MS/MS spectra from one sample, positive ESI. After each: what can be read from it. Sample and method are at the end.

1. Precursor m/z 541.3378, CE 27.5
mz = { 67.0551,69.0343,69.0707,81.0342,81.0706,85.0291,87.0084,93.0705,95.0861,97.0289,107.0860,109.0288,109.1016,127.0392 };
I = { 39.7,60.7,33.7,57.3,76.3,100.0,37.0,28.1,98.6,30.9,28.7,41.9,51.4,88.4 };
ann = ["C5H7+","C4H5O+","C5H9+","C5H5O+","C6H9+","C4H5O2+","C3H3O3+","C7H9+","C7H11+","C5H5O2+","C8H11+","C6H5O2+","C8H13+","C6H7O3+"]
Annotation: Ion C29H49O9+, likely [M+H]+ of C29H48O9; structure open.

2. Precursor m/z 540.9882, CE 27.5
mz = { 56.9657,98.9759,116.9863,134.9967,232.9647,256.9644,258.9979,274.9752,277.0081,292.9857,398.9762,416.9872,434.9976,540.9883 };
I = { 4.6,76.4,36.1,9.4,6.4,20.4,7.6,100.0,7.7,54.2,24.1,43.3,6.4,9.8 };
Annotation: Reads as inorganic or metal-containing ion.

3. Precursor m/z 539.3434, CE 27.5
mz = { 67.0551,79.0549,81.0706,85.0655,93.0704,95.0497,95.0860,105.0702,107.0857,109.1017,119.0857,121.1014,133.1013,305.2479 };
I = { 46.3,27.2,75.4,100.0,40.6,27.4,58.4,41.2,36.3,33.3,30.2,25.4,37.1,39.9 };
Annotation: Small ions: 133.1013 C10H13+, 121.1014 C9H13+, 119.0857 C9H11+, 109.1017 C8H13+, 107.0857 C8H11+, 105.0702 C8H9+, 95.0860 C7H11+, 95.0497 C6H7O+, 93.0704 C7H9+. No formula scored well. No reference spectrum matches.

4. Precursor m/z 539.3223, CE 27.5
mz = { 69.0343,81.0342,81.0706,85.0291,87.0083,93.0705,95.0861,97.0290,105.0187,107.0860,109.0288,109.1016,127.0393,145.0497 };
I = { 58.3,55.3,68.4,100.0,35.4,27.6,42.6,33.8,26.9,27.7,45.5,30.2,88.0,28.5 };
ann = ["C4H5O+","C5H5O+","C6H9+","C4H5O2+","C3H3O3+","C7H9+","C7H11+","C5H5O2+","C3H5O4+","C8H11+","C6H5O2+","C8H13+","C6H7O3+","C6H9O4+"]
Annotation: Best ion formula, uncertain: C29H47O9+.

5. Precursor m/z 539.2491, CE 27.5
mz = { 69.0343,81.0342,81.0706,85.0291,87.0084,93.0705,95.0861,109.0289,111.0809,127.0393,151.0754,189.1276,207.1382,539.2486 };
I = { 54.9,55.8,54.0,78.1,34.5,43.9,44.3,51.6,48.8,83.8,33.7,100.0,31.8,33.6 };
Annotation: Small ions: 127.0393 C6H7O3+, 111.0809 C7H11O+, 109.0289 C6H5O2+, 95.0861 C7H11+. No formula scored well. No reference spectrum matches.

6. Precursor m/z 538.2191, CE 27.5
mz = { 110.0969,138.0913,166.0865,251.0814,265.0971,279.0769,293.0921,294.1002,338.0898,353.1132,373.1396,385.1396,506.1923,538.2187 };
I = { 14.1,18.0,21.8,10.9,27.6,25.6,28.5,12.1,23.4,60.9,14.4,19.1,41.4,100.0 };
ann = ["C7H12N+","C8H12NO+","C9H12NO2+","C15H11N2O2+","C16H13N2O2+","C16H11N2O3+","C17H13N2O3+","C17H14N2O3+•","C18H14N2O5+•","C19H17N2O5+","C19H21N2O6+","C20H21N2O6+","C27H28N3O7+","precursor"]
Annotation: Ion C28H32N3O8+, likely [M+H]+ of C28H31N3O8; structure open. Likely class: Tetrapyrroles and derivatives.

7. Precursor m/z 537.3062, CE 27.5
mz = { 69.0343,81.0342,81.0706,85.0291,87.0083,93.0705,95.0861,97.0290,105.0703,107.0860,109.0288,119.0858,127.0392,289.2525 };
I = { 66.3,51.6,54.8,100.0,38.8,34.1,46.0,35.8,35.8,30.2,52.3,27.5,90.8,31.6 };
ann = ["C4H5O+","C5H5O+","C6H9+","C4H5O2+","C3H3O3+","C7H9+","C7H11+","C5H5O2+","C8H9+","C8H11+","C6H5O2+","C9H11+","C6H7O3+","C20H33O+"]
Annotation: Best ion formula, uncertain: C29H45O9+.

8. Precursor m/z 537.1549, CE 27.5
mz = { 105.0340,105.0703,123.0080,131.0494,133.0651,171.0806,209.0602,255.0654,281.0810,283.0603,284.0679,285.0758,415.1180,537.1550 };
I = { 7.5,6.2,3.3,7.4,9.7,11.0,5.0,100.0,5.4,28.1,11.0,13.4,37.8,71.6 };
ann = ["C7H5O+","C8H9+","","C9H7O+","C9H9O+","C12H11O+","C14H9O2+","C15H11O4+","C17H13O4+","C16H11O5+","C16H12O5+•","C16H13O5+","C25H19O6+","precursor"]
Annotation: Best ion formula, uncertain: C32H25O8+.

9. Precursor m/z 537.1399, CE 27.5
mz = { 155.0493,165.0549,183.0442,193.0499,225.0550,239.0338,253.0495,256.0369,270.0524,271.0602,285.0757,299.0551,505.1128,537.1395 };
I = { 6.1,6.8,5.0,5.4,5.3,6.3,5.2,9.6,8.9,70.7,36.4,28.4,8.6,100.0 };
ann = ["C11H7O+","C9H9O3+","C12H7O2+","C10H9O4+","C14H9O3+","","C15H9O4+","C14H8O5+•","C15H10O5+•","C15H11O5+","C16H13O5+","C16H11O6+","C27H21O10+","precursor"]
Annotation: Ion C28H25O11+, likely [M+H]+ of C28H24O11; structure open.

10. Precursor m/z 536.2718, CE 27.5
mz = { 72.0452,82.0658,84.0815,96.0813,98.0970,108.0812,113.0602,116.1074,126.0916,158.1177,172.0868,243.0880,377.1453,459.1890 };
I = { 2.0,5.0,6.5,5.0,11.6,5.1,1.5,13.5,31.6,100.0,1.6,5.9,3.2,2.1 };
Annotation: Small ions: 158.1177 C8H16NO2+, 126.0916 C7H12NO+, 116.1074 C6H14NO+, 108.0812 C7H10N+, 98.0970 C6H12N+. No formula scored well. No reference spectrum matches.

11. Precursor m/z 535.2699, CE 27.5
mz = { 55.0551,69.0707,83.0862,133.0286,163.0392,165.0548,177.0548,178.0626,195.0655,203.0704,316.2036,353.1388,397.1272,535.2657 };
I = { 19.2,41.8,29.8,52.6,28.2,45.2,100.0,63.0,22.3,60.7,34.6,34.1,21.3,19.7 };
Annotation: Ranked ion formulas (unconfirmed): C32H39O7+ (score 0.53, explains 77%). Assuming C32H39O7+: fragments: 353.1388 C21H21O5+, 203.0704 C12H11O3+, 195.0655 C10H11O4+, 177.0548 C10H9O3+, 165.0548 C9H9O3+, 163.0392 C9H7O3+, 133.0286 C8H5O2+, 83.0862 C6H11+, 69.0707 C5H9+, 55.0551 C4H7+. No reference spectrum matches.

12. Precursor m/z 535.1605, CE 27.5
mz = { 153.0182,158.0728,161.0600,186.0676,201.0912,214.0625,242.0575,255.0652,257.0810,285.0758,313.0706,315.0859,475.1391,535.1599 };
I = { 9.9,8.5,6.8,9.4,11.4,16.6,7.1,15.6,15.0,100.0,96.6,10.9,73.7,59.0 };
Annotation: Neutral losses: C2H4O2 to 475.1391. Ranked ion formulas (unconfirmed): C29H27O10+ (score 0.88, explains 100%). The first would be C29H26O10 as [M+H]+. Assuming C29H27O10+: assigned ions: 475.1391 C27H23O8+, 315.0859 C17H15O6+, 313.0706 C17H13O6+, 285.0758 C16H13O5+, 257.0810 C15H13O4+, 255.0652 C15H11O4+, 201.0912 C13H13O2+, 161.0600 C10H9O2+, 153.0182 C7H5O4+. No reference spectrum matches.

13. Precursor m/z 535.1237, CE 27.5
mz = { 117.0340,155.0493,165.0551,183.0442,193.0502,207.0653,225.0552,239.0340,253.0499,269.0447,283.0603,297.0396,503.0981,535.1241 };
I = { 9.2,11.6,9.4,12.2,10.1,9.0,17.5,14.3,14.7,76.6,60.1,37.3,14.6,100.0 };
ann = ["C8H5O+","C11H7O+","C9H9O3+","C12H7O2+","C10H9O4+","C11H11O4+","C14H9O3+","","C15H9O4+","C15H9O5+","C16H11O5+","C16H9O6+","C27H19O10+","precursor"]
Annotation: Best ion formula, uncertain: C28H23O11+.

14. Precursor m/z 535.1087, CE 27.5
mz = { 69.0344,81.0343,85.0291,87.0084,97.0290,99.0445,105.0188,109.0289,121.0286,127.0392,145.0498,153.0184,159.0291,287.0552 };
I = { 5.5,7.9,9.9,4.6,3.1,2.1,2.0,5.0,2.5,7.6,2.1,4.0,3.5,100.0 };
ann = ["C4H5O+","C5H5O+","C4H5O2+","C3H3O3+","","","","C6H5O2+","","C6H7O3+","","C7H5O4+","","C15H11O6+"]
Annotation: Likely UNII-Y21Y84KXUM, O=C(O)CC(=O)OCC1OC(Oc2c(-c3ccc(O)cc3)oc3cc(O)cc(O)c3c2=O)C(O)C(O)C1O or a close isomer (C24H22O14, [M+H]+). Likely class: Flavonoids.
Structure candidates for C24H22O14 [M+H]+, most likely first: UNII-Y21Y84KXUM, O=C(O)CC(=O)OCC1OC(Oc2c(-c3ccc(O)cc3)oc3cc(O)cc(O)c3c2=O)C(O)C(O)C1O 0.76; not listed 0.24

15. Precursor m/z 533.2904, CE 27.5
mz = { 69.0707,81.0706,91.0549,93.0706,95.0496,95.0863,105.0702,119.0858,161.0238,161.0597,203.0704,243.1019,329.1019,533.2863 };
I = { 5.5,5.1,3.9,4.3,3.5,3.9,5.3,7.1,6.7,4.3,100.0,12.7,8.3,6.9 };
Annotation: Ranked ion formulas (unconfirmed): C33H41O6+ (score 0.69, explains 79%). Assuming C33H41O6+: fragment formulas: 329.1019 C18H17O6+, 243.1019 C15H15O3+, 203.0704 C12H11O3+, 161.0597 C10H9O2+, 161.0238 C9H5O3+, 119.0858 C9H11+, 105.0702 C8H9+, 93.0706 C7H9+, 81.0706 C6H9+, 69.0707 C5H9+. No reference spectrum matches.

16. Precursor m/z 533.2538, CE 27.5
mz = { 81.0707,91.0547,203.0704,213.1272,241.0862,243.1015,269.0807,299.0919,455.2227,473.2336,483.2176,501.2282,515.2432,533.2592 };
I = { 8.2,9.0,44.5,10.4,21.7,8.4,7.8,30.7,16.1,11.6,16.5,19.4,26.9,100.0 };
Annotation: Neutral losses: H2O to 515.2432, CH4O to 501.2282, C2H4O2 to 473.2336. Ranked ion formulas (unconfirmed): C32H37O7+ (score 0.89, explains 88%); C24H41N2O9S+ (score 0.09, explains 88%). Assuming C32H37O7+: main product ions: 515.2432 C32H35O6+, 501.2282 C31H33O6+, 483.2176 C31H31O5+, 473.2336 C30H33O5+, 455.2227 C30H31O4+, 299.0919 C17H15O5+, 269.0807 C16H13O4+, 243.1015 C15H15O3+, 241.0862 C15H13O3+, 213.1272 C15H17O+, 203.0704 C12H11O3+, 91.0547 C7H7+, 81.0707 C6H9+. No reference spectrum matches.

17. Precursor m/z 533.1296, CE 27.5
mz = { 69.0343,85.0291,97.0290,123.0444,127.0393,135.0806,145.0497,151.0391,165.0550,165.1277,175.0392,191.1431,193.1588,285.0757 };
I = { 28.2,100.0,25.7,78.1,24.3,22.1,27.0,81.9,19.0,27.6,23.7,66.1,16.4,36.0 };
ann = ["C4H5O+","C4H5O2+","C5H5O2+","C7H7O2+","C6H7O3+","C9H11O+","C6H9O4+","C8H7O3+","C9H9O3+","C11H17O+","C10H7O3+","C13H19O+","","C16H13O5+"]
Annotation: Likely Maackiain-3-O-glucosyl-6''-O-malonate, O=C(O)CC(=O)OCC1OC(Oc2ccc3c(c2)OCC2c4cc5c(cc4OC32)OCO5)C(O)C(O)C1O or a close isomer (C25H24O13, [M+H]+).
Structure candidates for C25H24O13 [M+H]+, most likely first: Maackiain-3-O-glucosyl-6''-O-malonate, O=C(O)CC(=O)OCC1OC(Oc2ccc3c(c2)OCC2c4cc5c(cc4OC32)OCO5)C(O)C(O)C1O 0.84; not listed 0.16

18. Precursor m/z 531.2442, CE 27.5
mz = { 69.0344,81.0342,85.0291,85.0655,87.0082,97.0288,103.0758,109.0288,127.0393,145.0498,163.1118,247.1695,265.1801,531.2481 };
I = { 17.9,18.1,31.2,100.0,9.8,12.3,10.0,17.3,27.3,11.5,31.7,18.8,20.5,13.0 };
ann = ["C4H5O+","C5H5O+","C4H5O2+","C5H9O+","C3H3O3+","C5H5O2+","C5H11O2+","C6H5O2+","C6H7O3+","C6H9O4+","C11H15O+","C16H23O2+","C16H25O3+","precursor"]
Annotation: Ion C25H39O12+, likely [M+H]+ of C25H38O12; structure open.

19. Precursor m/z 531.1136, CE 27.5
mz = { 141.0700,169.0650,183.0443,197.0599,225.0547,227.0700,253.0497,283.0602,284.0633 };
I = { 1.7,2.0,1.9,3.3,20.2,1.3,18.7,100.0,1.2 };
ann = ["","","","","C14H9O3+","","C15H9O4+","C16H11O5+",""]
Annotation: [M+H]+ of C25H22O13; a weak lead is O=C(O)CC(=O)OCC1OC(Oc2ccc3c(=O)c(-c4ccc5c(c4)OCO5)coc3c2)C(O)C(O)C1O or something close to it. Likely class: Isoflavonoids.
Structure candidates for C25H22O13 [M+H]+, most likely first: O=C(O)CC(=O)OCC1OC(Oc2ccc3c(=O)c(-c4ccc5c(c4)OCO5)coc3c2)C(O)C(O)C1O 0.70; not listed 0.30

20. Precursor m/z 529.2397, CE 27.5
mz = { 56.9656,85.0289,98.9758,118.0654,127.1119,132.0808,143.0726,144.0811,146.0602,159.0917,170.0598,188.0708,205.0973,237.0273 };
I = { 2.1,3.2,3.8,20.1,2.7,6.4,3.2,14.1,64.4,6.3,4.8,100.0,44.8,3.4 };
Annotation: Ranked ion formulas (unconfirmed): C23H37F3KN4O4+ (score 0.66, explains 91%); C24H37N2O11+ (score 0.33, explains 82%). The first would be C23H37F3N4O4 as [M+K]+. Assuming C23H37F3KN4O4+: fragment formulas: 205.0973 C11H13N2O2+, 188.0708 C11H10NO2+, 170.0598 C11H8NO+, 159.0917 C10H11N2+, 146.0602 C9H8NO+, 144.0811 C10H10N+, 132.0808 C9H10N+. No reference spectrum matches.

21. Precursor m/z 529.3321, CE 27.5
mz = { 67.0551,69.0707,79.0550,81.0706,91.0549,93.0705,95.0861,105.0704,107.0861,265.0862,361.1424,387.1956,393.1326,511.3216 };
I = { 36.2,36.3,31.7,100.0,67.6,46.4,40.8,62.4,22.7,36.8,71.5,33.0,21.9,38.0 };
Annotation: Neutral losses: H2O to 511.3216. Small ions: 107.0861 C8H11+, 105.0704 C8H9+, 95.0861 C7H11+, 93.0705 C7H9+. No formula scored well. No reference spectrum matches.

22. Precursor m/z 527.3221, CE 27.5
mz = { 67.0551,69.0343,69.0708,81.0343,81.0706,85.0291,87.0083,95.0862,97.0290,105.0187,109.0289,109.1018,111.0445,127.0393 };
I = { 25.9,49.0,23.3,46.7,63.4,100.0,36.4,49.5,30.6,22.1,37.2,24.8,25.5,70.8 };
ann = ["C5H7+","C4H5O+","C5H9+","C5H5O+","C6H9+","C4H5O2+","C3H3O3+","C7H11+","C5H5O2+","C3H5O4+","C6H5O2+","C8H13+","C6H7O2+","C6H7O3+"]
Annotation: Ion C28H47O9+, likely [M+H]+ of C28H46O9; structure open.

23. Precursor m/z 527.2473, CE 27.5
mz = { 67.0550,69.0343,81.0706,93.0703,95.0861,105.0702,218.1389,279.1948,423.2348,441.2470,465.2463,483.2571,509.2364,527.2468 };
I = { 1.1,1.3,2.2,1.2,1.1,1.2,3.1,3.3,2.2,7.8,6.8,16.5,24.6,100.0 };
ann = ["C5H7+","C4H5O+","C6H9+","C7H9+","C7H11+","C8H9+","","","C21H36NaO7+","C21H38NaO8+","C23H38NaO8+","C23H40NaO9+","C24H38NaO10+","precursor"]
Annotation: Ion C24H40NaO11+, likely [M+Na]+ of C24H40O11; structure open.

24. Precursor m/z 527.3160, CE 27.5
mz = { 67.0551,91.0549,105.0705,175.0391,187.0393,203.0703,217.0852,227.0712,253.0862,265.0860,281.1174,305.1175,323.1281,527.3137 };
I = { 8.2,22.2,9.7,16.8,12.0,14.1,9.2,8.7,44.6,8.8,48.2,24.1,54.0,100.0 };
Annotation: No formula scored well. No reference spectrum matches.

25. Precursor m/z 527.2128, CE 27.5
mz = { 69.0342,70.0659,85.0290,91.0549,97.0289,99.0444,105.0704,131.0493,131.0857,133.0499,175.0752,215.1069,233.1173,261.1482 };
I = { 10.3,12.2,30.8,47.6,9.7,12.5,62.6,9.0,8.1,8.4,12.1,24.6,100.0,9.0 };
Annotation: Small ions: 133.0499 C5H9O4+, 131.0857 C10H11+, 105.0704 C8H9+, 99.0444 C5H7O2+, 97.0289 C5H5O2+, 85.0290 C4H5O2+. No formula scored well. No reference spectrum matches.

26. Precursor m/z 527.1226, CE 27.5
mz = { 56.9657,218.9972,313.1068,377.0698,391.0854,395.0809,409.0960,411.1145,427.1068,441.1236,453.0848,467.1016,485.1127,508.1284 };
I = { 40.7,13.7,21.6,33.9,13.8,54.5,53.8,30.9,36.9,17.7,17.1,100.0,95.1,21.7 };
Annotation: Neutral losses: C2H2O to 485.1127, C2H4O2 to 467.1016, C3H2O3 to 441.1236, C5H8O4 to 395.0809. No formula scored well. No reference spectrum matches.

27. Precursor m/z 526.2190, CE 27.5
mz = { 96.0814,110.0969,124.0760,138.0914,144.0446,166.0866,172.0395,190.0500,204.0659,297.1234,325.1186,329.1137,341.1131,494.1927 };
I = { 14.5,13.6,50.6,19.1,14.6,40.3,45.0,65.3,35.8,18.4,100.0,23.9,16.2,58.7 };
ann = ["C6H10N+","C7H12N+","C7H10NO+","C8H12NO+","C9H6NO+","C9H12NO2+","C10H6NO2+","C10H8NO3+","C11H10NO3+","C17H17N2O3+","C18H17N2O4+","C17H17N2O5+","C18H17N2O5+","C26H28N3O7+"]
Annotation: Ion C27H32N3O8+, likely [M+H]+ of C27H31N3O8; structure open.

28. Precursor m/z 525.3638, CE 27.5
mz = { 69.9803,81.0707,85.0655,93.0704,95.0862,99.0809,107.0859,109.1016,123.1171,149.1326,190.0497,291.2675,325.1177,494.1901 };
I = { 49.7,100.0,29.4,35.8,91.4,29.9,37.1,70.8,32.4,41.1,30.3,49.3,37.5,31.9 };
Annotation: Small ions: 149.1326 C11H17+, 123.1171 C9H15+, 109.1016 C8H13+, 107.0859 C8H11+, 99.0809 C6H11O+, 93.0704 C7H9+. No formula scored well. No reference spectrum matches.

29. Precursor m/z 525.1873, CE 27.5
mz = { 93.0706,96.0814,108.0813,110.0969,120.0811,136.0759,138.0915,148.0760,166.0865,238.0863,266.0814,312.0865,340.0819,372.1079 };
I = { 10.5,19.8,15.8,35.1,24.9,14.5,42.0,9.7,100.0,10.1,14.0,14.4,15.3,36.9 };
ann = ["C7H9+","C6H10N+","C7H10N+","C7H12N+","C8H10N+","C8H10NO+","C8H12NO+","C9H10NO+","C9H12NO2+","C15H12NO2+","C16H12NO3+","C17H14NO5+","C18H14NO6+","C19H18NO7+"]
Annotation: Best ion formula, uncertain: C27H29N2O9+.

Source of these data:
Study organism: Amorpha fruticosa
MS platform: Q Exactive
Data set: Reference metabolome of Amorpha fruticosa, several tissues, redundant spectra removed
